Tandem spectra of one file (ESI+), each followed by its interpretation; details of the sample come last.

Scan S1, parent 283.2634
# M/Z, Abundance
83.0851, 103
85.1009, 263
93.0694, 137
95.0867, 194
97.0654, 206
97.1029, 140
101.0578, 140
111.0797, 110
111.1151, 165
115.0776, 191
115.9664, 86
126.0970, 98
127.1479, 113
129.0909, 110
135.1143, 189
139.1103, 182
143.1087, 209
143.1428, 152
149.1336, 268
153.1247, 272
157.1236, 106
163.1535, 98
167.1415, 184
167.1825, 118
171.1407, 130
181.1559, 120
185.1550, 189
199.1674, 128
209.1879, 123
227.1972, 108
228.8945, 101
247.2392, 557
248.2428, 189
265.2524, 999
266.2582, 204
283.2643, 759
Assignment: Ion formula C18H35O2+; adduct and structure open. It comes off at 10.3 min.

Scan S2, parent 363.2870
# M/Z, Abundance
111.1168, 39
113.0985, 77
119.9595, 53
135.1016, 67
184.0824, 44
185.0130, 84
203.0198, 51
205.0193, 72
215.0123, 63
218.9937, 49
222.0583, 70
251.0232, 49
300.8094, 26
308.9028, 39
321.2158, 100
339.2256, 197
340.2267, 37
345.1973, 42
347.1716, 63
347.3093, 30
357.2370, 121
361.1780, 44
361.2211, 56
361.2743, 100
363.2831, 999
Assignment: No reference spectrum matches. No confident formula. By mass alone: 135.1016 C6H15O3+, 111.1168 C8H15+. It comes off at 10.3 min.

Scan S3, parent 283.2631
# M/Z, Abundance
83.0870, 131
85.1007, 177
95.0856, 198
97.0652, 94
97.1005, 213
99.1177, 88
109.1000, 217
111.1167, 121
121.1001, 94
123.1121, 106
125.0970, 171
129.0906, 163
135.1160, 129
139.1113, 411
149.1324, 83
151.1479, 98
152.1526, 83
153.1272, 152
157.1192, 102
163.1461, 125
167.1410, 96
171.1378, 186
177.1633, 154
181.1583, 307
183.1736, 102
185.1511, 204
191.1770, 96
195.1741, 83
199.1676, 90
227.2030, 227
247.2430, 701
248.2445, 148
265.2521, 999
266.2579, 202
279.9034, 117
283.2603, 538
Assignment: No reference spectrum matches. No confident formula. Mass differences fit H2O to 265.2521, 2 H2O to 247.2430. By mass alone: 171.1378 C10H19O2+, 153.1272 C10H17O+, 151.1479 C11H19+, 139.1113 C9H15O+, 129.0906 C7H13O2+, 111.1167 C8H15+, 97.1005 C7H13+, 97.0652 C6H9O+, 95.0856 C7H11+, 85.1007 C6H13+. It comes off at 10.3 min.

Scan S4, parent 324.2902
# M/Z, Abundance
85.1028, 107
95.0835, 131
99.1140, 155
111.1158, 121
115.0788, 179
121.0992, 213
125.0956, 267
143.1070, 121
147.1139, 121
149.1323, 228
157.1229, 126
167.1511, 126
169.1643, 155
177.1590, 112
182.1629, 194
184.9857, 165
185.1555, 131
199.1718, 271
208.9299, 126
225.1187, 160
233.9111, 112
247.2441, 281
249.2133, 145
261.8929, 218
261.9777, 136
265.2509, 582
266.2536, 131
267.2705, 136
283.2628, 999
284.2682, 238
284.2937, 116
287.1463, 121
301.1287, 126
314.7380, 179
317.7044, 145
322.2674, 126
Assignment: Ion formula probably C20H38NO2+. Much of the strong signal is not assigned to this ion. It comes off at 10.4 min.

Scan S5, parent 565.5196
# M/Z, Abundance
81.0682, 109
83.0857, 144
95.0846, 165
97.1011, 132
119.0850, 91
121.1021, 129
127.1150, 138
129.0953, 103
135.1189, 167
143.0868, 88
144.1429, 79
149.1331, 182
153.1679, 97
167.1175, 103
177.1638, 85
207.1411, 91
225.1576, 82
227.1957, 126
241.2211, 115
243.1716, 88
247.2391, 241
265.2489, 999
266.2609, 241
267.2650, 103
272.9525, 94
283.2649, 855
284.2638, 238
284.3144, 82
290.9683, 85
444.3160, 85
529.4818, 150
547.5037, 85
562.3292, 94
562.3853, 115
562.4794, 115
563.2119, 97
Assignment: Ion formula C36H69O4+; adduct and structure open. Much of the strong signal is not assigned to this ion. It comes off at 10.4 min.

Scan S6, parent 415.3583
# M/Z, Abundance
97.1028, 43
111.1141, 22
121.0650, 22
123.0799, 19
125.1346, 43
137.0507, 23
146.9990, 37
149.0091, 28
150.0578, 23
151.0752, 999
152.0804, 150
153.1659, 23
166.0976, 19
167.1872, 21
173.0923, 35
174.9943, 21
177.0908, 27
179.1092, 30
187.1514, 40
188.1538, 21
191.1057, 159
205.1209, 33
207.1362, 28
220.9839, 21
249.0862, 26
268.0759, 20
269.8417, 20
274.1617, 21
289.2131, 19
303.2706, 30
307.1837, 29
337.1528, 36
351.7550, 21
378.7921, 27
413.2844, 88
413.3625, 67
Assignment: Ion C28H47O2+, likely [M+H]+ of C28H46O2; structure open. This scan alone may not settle the call. It comes off at 10.4 min.
Ranked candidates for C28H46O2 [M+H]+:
  CC(=CCCC1(C)CCc2cc(O)c(C)c(C)c2O1)CCCC(C)CCCC(C)C, p=0.11
  CC(C)=CCCC(C)CCCC(C)CCCC1(C)CCc2cc(O)c(C)c(C)c2O1, p=0.10
  CC(C)=CCCC(C)CCCC(C)CCCC1(C)CCc2c(C)c(O)cc(C)c2O1, p=0.09
  CC(=CCCC(C)CCCC1(C)CCc2cc(O)c(C)c(C)c2O1)CCCC(C)C, p=0.08
  CC(=CCCC(C)CCCC1(C)CCc2c(C)c(O)cc(C)c2O1)CCCC(C)C, p=0.07
  none of these, p=0.55
Peak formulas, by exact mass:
  151.0752 = C9H11O2+
  191.1057 = C12H15O2+

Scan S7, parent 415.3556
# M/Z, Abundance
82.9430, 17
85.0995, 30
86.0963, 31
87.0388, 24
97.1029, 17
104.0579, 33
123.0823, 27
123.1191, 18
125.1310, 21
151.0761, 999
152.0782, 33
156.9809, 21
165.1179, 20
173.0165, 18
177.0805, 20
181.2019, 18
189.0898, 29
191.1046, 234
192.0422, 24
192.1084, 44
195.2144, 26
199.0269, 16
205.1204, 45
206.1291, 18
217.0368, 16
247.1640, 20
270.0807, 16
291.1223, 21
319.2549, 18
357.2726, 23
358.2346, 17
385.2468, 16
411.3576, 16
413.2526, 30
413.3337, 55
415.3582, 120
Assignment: Ion C28H47O2+, likely [M+H]+ of C28H46O2; structure open. This scan alone may not settle the call. It comes off at 10.5 min.
Ranked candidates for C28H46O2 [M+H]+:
  CC(=CCCC1(C)CCc2cc(O)c(C)c(C)c2O1)CCCC(C)CCCC(C)C, p=0.11
  CC(C)=CCCC(C)CCCC(C)CCCC1(C)CCc2cc(O)c(C)c(C)c2O1, p=0.10
  CC(C)=CCCC(C)CCCC(C)CCCC1(C)CCc2c(C)c(O)cc(C)c2O1, p=0.09
  CC(=CCCC(C)CCCC1(C)CCc2cc(O)c(C)c(C)c2O1)CCCC(C)C, p=0.08
  CC(=CCCC(C)CCCC1(C)CCc2c(C)c(O)cc(C)c2O1)CCCC(C)C, p=0.07
  none of these, p=0.55
Peak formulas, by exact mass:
  151.0761 = C9H11O2+
  415.3582 = precursor

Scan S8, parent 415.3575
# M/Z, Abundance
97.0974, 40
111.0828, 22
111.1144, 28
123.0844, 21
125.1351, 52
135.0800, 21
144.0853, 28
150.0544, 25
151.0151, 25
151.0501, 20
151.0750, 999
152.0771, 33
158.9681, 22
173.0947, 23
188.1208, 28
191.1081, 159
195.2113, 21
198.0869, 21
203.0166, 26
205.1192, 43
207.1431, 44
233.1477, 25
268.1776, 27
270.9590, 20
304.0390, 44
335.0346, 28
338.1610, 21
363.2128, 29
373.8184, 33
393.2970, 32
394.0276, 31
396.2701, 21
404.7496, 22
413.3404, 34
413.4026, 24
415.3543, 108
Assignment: Ion C28H47O2+, likely [M+H]+ of C28H46O2; structure open. This scan alone may not settle the call. It comes off at 10.5 min.
Ranked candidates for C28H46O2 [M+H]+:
  CC(=CCCC1(C)CCc2cc(O)c(C)c(C)c2O1)CCCC(C)CCCC(C)C, p=0.11
  CC(C)=CCCC(C)CCCC(C)CCCC1(C)CCc2cc(O)c(C)c(C)c2O1, p=0.10
  CC(C)=CCCC(C)CCCC(C)CCCC1(C)CCc2c(C)c(O)cc(C)c2O1, p=0.09
  CC(=CCCC(C)CCCC1(C)CCc2cc(O)c(C)c(C)c2O1)CCCC(C)C, p=0.08
  CC(=CCCC(C)CCCC1(C)CCc2c(C)c(O)cc(C)c2O1)CCCC(C)C, p=0.07
  none of these, p=0.55
Peak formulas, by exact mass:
  151.0750 = C9H11O2+
  415.3543 = precursor

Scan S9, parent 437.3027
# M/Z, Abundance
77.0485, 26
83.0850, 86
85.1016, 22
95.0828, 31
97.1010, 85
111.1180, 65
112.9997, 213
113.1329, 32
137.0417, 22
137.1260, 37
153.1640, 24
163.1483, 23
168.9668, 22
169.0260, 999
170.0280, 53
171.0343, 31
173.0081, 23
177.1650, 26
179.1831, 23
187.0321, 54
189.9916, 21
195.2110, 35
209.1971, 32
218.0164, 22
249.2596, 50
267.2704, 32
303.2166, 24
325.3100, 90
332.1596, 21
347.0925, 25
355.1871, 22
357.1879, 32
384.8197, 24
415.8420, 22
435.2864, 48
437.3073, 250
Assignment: Ion formula probably C22H46O6P+. It comes off at 10.5 min.
Ranked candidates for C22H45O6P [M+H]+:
  2-[2-[(Z)-octadec-9-enoxy]ethoxy]ethyl dihydrogen phosphate, CCCCCCCCC=CCCCCCCCCOCCOCCOP(=O)(O)O, p=0.20
  2-(2-octadec-1-enoxyethoxy)ethyl dihydrogen phosphate, CCCCCCCCCCCCCCCCC=COCCOCCOP(=O)(O)O, p=0.12
  CCCCCCCCC=CCCCCCCCCOC(C(CO)OC)P(=O)(O)O, p=0.09
  CCCCCCCCC=CCCCCCCCCOCC(COP(=O)(O)O)OC, p=0.08
  none of these, p=0.51
Peak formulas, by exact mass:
  83.0850 = C6H11+
  97.1010 = C7H13+
  112.9997 = CH6O4P+
  169.0260 = C4H10O5P+
  325.3100 = C21H41O2+
  437.3073 = precursor

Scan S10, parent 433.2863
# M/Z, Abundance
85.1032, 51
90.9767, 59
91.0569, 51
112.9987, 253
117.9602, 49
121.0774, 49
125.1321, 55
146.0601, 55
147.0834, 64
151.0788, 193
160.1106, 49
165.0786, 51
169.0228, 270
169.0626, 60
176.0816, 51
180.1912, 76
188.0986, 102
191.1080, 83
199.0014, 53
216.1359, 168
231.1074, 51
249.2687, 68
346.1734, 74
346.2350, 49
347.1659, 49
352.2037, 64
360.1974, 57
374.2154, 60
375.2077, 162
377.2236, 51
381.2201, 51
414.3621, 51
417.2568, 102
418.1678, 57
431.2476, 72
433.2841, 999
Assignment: Ion formula probably C28H37N2O2+. This scan alone may not settle the call. It comes off at 10.6 min.

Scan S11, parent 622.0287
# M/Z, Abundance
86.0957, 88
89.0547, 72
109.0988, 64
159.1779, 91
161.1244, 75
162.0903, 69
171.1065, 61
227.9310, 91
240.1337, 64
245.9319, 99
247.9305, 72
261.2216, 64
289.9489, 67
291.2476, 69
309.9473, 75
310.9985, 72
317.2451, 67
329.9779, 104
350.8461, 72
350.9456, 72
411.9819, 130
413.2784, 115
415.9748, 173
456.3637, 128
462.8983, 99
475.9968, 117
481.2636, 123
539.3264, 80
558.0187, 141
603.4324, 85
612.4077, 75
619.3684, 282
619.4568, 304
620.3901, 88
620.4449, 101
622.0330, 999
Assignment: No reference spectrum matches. No confident formula. By mass alone: 86.0957 C5H12N+. Possible markers: 86.0957 (leucine or isoleucine immonium). It comes off at 10.6 min.

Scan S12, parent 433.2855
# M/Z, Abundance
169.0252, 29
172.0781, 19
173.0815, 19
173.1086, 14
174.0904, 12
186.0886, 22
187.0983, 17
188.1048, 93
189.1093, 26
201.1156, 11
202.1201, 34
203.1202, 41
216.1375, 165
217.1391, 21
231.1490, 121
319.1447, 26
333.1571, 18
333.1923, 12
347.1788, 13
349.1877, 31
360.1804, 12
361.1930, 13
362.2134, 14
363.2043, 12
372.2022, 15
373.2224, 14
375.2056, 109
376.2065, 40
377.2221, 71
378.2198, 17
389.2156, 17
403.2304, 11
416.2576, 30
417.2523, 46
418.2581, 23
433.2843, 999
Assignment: Tentatively CCOc1ccc2c(c1)C(C)=CC(C)(C)N2c1cc(OCC)cc2c1NC(C)(C)C=C2C (C28H36N2O2, [M+H]+). This scan alone may not settle the call. It comes off at 10.7 min.
Ranked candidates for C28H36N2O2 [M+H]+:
  CCOc1ccc2c(c1)C(C)=CC(C)(C)N2c1cc(OCC)cc2c1NC(C)(C)C=C2C, p=0.68
  none of these, p=0.32
Peak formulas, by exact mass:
  174.0904 = C11H12NO+
  187.0983 = C12H13NO+•
  216.1375 = C14H18NO+
  231.1490 = C14H19N2O+
  319.1447 = C20H19N2O2+
  375.2056 = C24H27N2O2+ loss of C4H10
  377.2221 = C24H29N2O2+ loss of C4H8
  416.2576 = C28H34NO2+ loss of NH3
  417.2523 = C27H33N2O2+ loss of CH4
  433.2843 = precursor

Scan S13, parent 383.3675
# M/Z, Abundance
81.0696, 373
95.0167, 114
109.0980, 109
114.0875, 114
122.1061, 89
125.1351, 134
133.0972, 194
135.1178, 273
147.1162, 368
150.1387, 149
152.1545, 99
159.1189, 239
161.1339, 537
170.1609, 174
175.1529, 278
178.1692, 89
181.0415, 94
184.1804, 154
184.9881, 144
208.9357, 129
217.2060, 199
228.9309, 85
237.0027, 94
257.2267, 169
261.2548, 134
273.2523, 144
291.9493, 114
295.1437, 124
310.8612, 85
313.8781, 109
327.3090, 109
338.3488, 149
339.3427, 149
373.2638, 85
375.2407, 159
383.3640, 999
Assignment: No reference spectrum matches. No confident formula. By mass alone: 147.1162 C11H15+, 133.0972 C5H13N2O2+, 81.0696 C6H9+. It comes off at 10.7 min.

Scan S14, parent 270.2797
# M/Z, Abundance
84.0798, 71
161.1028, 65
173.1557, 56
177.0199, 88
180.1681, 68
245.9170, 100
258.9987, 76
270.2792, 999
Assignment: Ion formula probably C17H36NO+. This scan alone may not settle the call. It comes off at 10.7 min.

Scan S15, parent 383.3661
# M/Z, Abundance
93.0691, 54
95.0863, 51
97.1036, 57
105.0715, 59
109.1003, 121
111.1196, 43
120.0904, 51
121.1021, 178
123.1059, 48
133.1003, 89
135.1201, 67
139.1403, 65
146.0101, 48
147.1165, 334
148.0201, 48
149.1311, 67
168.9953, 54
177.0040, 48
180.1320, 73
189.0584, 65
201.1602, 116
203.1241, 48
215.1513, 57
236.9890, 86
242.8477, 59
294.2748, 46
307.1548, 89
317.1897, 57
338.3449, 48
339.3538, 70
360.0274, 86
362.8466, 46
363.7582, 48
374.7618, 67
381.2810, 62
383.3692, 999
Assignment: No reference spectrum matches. No confident formula. Mass differences fit CH3NO to 338.3449. By mass alone: 147.1165 C11H15+. It comes off at 10.7 min.

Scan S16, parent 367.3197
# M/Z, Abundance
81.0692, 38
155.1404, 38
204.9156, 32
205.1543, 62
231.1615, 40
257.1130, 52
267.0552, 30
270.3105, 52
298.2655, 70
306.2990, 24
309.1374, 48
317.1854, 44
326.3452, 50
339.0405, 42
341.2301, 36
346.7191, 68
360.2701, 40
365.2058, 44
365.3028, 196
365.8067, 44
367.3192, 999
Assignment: Ion formula probably C21H44NaO3+. This scan alone may not settle the call. It comes off at 11.0 min.

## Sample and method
Organism or sample type: Mus musculus
Instrument: maXis
Treatment: saline control
Material: cecum
Dataset: CalTech murine model autism study
Keywords: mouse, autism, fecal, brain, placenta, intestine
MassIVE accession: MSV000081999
